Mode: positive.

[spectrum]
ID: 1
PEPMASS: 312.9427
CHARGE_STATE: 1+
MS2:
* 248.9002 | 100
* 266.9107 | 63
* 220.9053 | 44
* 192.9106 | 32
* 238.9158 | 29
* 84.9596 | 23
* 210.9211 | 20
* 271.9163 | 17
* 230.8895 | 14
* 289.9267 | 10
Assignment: Reads as inorganic or metal-containing ion. (p = 0.80). It comes off at 730 s.

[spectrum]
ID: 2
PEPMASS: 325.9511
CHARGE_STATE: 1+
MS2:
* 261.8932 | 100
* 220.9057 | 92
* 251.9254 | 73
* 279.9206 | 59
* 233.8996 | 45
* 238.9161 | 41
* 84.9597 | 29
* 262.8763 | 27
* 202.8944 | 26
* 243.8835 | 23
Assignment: Reads as inorganic or metal-containing ion. (p = 0.80). It comes off at 729 s.

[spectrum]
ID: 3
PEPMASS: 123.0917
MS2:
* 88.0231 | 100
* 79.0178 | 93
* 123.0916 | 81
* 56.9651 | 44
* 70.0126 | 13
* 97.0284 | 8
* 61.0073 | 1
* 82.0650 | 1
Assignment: Ion formula C7H11N2+; adduct and structure open. A better scan would help confirm this. Much of the strong signal is not assigned to this ion. It comes off at 728 s.

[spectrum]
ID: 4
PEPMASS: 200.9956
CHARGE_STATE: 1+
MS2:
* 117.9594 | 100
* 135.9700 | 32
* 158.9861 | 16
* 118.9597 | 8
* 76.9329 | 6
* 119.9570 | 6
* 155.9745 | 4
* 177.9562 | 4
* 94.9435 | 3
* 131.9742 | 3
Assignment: Reads as inorganic or metal-containing ion. (p = 0.80). It comes off at 726 s.

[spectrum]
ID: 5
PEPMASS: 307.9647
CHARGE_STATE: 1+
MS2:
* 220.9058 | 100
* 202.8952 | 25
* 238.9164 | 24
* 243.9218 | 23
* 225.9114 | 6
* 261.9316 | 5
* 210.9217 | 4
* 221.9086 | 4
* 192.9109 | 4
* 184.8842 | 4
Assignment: Reads as inorganic or metal-containing ion. (p = 0.80). It comes off at 728 s.

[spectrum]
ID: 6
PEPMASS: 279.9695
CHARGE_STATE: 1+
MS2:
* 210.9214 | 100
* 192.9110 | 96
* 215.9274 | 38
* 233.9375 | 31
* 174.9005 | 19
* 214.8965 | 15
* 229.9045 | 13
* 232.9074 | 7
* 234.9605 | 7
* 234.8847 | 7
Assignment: Reads as inorganic or metal-containing ion. (p = 0.80). It comes off at 730 s.

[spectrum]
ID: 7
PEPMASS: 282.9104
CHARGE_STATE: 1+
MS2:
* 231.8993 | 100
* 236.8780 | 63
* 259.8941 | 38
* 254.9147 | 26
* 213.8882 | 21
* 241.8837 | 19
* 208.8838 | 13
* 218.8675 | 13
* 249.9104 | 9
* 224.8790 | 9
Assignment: Reads as inorganic or metal-containing ion. (p = 0.80). It comes off at 729 s.

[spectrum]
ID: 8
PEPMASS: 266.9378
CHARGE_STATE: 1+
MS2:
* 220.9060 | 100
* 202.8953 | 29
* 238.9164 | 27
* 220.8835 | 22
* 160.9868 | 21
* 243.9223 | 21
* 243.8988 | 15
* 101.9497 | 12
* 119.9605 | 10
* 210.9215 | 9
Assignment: Reads as inorganic or metal-containing ion. (p = 0.80). It comes off at 726 s.

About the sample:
Instrument: Q Exactive
Sample: run type: blank; method: LC-MS/MS, Q Exactive, DDA
Study: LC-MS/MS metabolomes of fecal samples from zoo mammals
Keywords: Feces
